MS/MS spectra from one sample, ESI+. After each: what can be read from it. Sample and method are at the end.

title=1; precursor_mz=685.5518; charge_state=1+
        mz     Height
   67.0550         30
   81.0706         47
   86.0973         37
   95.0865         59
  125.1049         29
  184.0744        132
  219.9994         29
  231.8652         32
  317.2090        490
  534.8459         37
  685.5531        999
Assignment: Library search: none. Tentative formulas, best first: C42H73N2O5+ (73% of fragment height). Low-mass fragments fit 95.0865 C7H11+, 86.0973 C5H12N+, 81.0706 C6H9+, 67.0550 C5H7+. RT 246 s.

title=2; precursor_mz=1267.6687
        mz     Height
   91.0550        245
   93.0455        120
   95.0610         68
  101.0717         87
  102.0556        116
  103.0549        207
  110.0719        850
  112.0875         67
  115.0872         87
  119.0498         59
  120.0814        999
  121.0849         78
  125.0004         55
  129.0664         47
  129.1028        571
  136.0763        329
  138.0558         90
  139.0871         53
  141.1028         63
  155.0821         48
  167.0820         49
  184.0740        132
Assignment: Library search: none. Formula: undetermined. Low-mass fragments fit 138.0558 C7H8NO2+, 120.0814 C8H10N+, 115.0872 C5H11N2O+, 112.0875 C5H10N3+, 110.0719 C5H8N3+, 103.0549 C8H7+, 102.0556 C4H8NO2+, 101.0717 C4H9N2O+, 95.0610 C5H7N2+, 93.0455 C5H5N2+, 91.0550 C7H7+. RT 154 s.

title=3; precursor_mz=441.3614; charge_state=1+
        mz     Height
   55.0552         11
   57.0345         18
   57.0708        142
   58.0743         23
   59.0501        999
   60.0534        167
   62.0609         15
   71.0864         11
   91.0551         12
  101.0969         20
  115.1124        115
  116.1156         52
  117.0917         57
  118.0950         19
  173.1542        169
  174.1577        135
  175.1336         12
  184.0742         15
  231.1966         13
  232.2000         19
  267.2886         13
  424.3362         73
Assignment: C22H50NO7+; most likely C22H46O7 as [M+NH4]+. No structure assigned. Likely class: Organooxygen compounds. What was isolated is the M+1 isotope of that ion. RT 178 s.

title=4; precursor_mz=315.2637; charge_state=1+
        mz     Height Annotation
   57.0708         32
   58.0660         24
   67.0551         21
   71.0863         75   C5H11+
   81.0707         39
   85.1020         32
   87.0451         32
   91.0549         20
   95.0863         63   C7H11+
  137.0462         36
  155.1434         60 C10H19O+
  172.0969         24
  211.0875         29
  212.0948         27
  212.2015        999 C13H26NO+
  227.1190         93
  240.0900        125
  255.1135        120
  269.1293         30
  287.1391         22
  297.1240        143
  315.2654         26 precursor
Assignment: Tentatively 2-[3-(decanoylamino)propyl-dimethylazaniumyl]acetate, CCCCCCCCCC(=O)NCCC[N+](C)(C)CC(=O)[O-] (C17H34N2O3, [M+H]+). Likely class: Carboxylic acids and derivatives. RT 155 s.
Chance of each structure for C17H34N2O3 [M+H]+: 2-[3-(decanoylamino)propyl-dimethylazaniumyl]acetate, CCCCCCCCCC(=O)NCCC[N+](C)(C)CC(=O)[O-] 62%; something else 38%

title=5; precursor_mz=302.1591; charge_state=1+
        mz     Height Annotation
   89.0392         60    C7H5+
   91.0550        999    C7H7+
   95.0862        186   C7H11+
  107.0499         88   C7H7O+
  115.0549        465    C9H7+
  116.0500        144   C8H6N+
  123.0809        112  C8H11O+
  132.0444         72  C8H6NO+
  134.0604         75  C8H8NO+
  144.0449        399  C9H6NO+
  155.1071         83 C9H15O2+
  156.0812         63 C11H10N+
  160.0635         52
  187.0748        161
  197.0710         79
  200.1288        545 C10H18NO3+
  224.0823        388
  261.1028        326
  275.1187        138
  285.1034         58
  287.1059        170
  300.1138         71
Assignment: Ion formula probably C14H24NO6+. This ion alone may not settle the call. RT 151 s.

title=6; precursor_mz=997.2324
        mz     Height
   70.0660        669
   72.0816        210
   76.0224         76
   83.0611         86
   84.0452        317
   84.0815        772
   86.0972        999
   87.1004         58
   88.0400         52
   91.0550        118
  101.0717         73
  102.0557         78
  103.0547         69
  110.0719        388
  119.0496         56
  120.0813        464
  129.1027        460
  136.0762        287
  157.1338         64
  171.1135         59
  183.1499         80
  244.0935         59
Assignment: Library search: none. Formula: undetermined. Low-mass fragments fit 120.0813 C8H10N+, 110.0719 C5H8N3+, 103.0547 C8H7+, 102.0557 C4H8NO2+, 101.0717 C4H9N2O+, 91.0550 C7H7+, 88.0400 C3H6NO2+, 86.0972 C5H12N+, 84.0815 C5H10N+, 84.0452 C4H6NO+, 83.0611 C4H7N2+, 72.0816 C4H10N+, 70.0660 C4H8N+. RT 154 s.

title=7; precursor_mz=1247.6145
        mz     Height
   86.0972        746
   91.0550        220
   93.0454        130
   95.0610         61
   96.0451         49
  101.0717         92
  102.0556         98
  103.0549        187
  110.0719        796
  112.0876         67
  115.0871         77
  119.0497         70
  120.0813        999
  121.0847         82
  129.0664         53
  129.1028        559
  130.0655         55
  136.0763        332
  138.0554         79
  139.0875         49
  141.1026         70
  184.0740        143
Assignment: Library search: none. Formula: undetermined. Low-mass fragments fit 130.0655 C9H8N+, 129.0664 C5H9N2O2+, 120.0813 C8H10N+, 115.0871 C5H11N2O+, 112.0876 C5H10N3+, 110.0719 C5H8N3+, 103.0549 C8H7+, 102.0556 C4H8NO2+, 101.0717 C4H9N2O+, 95.0610 C5H7N2+, 93.0454 C5H5N2+, 91.0550 C7H7+, 86.0972 C5H12N+. RT 154 s.

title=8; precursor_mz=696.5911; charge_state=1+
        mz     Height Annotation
   57.0708         70    C4H9+
   67.0550         76    C5H7+
   69.0708         74    C5H9+
   71.0864         71   C5H11+
   81.0708        224    C6H9+
   83.0863        121   C6H11+
   91.0550         75    C7H7+
   93.0705        102    C7H9+
   95.0862        212   C7H11+
  105.0707        111    C8H9+
  107.0858        150   C8H11+
  109.1018        226   C8H13+
  119.0866        113   C9H11+
  121.1018        104   C9H13+
  123.1172         68   C9H15+
  133.1015        119  C10H13+
  135.1174        195  C10H15+
  147.1173        234  C11H15+
  149.1329         75  C11H17+
  161.1331        186  C12H17+
  175.1487         78  C13H19+
  369.3526        999  C27H45+
Assignment: C45H78NO4+; most likely C45H74O4 as [M+NH4]+. No structure assigned. Likely class: Steroids and steroid derivatives. RT 251 s.

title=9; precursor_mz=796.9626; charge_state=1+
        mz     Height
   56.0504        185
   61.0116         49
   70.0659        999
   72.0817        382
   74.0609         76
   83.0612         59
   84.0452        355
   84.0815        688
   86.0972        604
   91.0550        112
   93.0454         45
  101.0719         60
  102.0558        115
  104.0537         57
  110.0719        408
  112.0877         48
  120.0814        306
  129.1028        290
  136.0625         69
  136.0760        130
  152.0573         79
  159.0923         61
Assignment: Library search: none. Formula: undetermined. Low-mass fragments fit 159.0923 C10H11N2+, 136.0625 C5H6N5+, 120.0814 C8H10N+, 110.0719 C5H8N3+, 102.0558 C4H8NO2+, 101.0719 C4H9N2O+, 91.0550 C7H7+, 86.0972 C5H12N+, 84.0815 C5H10N+, 84.0452 C4H6NO+, 83.0612 C4H7N2+, 74.0609 C3H8NO+, 72.0817 C4H10N+, 70.0659 C4H8N+, 56.0504 C3H6N+. RT 152 s.

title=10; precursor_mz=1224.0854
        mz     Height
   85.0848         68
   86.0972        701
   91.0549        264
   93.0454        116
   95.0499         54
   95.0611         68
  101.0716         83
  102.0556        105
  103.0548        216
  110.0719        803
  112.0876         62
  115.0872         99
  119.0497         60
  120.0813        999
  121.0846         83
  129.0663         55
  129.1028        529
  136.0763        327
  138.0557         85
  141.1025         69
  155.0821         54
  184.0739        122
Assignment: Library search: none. Formula: undetermined. Low-mass fragments fit 138.0557 C7H8NO2+, 129.0663 C5H9N2O2+, 120.0813 C8H10N+, 115.0872 C5H11N2O+, 112.0876 C5H10N3+, 110.0719 C5H8N3+, 103.0548 C8H7+, 102.0556 C4H8NO2+, 101.0716 C4H9N2O+, 95.0611 C5H7N2+, 95.0499 C6H7O+, 93.0454 C5H5N2+, 91.0549 C7H7+, 86.0972 C5H12N+. RT 154 s.

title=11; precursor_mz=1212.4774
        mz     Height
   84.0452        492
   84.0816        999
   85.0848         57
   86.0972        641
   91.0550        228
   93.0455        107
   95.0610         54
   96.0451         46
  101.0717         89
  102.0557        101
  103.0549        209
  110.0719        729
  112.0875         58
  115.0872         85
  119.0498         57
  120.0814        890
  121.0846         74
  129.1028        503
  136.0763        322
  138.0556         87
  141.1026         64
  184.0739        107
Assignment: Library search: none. Formula: undetermined. Low-mass fragments fit 138.0556 C7H8NO2+, 120.0814 C8H10N+, 115.0872 C5H11N2O+, 112.0875 C5H10N3+, 110.0719 C5H8N3+, 103.0549 C8H7+, 102.0557 C4H8NO2+, 101.0717 C4H9N2O+, 95.0610 C5H7N2+, 93.0455 C5H5N2+, 91.0550 C7H7+, 86.0972 C5H12N+, 84.0816 C5H10N+, 84.0452 C4H6NO+. RT 154 s.

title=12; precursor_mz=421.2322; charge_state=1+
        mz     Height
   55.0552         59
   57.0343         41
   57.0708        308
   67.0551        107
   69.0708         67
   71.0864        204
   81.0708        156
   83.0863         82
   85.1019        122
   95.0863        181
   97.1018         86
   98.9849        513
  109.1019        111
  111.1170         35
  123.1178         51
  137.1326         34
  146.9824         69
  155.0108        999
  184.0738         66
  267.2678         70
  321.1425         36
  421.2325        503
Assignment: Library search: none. Tentative formulas, best first: C18H39NaO7P+ (94% of fragment height). Low-mass fragments fit 123.1178 C9H15+, 109.1019 C8H13+, 97.1018 C7H13+, 95.0863 C7H11+, 85.1019 C6H13+, 83.0863 C6H11+, 81.0708 C6H9+, 71.0864 C5H11+, 69.0708 C5H9+, 67.0551 C5H7+, 57.0708 C4H9+, 55.0552 C4H7+. RT 185 s.

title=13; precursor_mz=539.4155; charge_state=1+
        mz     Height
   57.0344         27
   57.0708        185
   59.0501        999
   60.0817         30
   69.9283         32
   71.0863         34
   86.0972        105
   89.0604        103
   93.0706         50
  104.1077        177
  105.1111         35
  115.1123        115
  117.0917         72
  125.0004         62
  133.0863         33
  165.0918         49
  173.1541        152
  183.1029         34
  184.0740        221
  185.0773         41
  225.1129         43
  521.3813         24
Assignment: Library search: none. Formula: undetermined. Low-mass fragments fit 117.0917 C6H13O2+, 115.1123 C7H15O+, 104.1077 C5H14NO+, 89.0604 C4H9O2+, 86.0972 C5H12N+, 59.0501 C3H7O+, 57.0708 C4H9+. RT 185 s.

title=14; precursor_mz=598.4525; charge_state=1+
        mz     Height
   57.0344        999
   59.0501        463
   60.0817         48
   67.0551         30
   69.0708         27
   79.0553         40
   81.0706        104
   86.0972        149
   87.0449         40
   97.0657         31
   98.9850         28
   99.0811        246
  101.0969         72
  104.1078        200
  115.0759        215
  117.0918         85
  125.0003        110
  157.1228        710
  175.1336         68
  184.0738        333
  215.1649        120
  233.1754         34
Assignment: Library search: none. Tentative formulas, best first: C30H64NO10+ (96% of fragment height). Low-mass fragments fit 117.0918 C6H13O2+, 115.0759 C6H11O2+, 104.1078 C5H14NO+, 101.0969 C6H13O+, 99.0811 C6H11O+, 86.0972 C5H12N+, 81.0706 C6H9+, 59.0501 C3H7O+, 57.0344 C3H5O+. RT 181 s.

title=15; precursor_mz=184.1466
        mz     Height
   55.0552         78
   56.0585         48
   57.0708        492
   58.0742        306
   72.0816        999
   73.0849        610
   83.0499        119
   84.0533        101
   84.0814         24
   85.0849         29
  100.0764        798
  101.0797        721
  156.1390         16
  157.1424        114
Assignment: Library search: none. Formula: undetermined. Low-mass fragments fit 100.0764 C5H10NO+, 83.0499 C5H7O+, 72.0816 C4H10N+, 57.0708 C4H9+, 55.0552 C4H7+. RT 153 s.

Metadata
Organism or sample type: Mus musculus
Acquired on: Q Exactive Plus
Health: healthy
Latitude and longitude as deposited: 35.19 N, 97.44 W
Extract: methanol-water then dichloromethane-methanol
Material: lung tissue
Method: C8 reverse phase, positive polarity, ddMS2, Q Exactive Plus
Treatment: uninfected control
Project: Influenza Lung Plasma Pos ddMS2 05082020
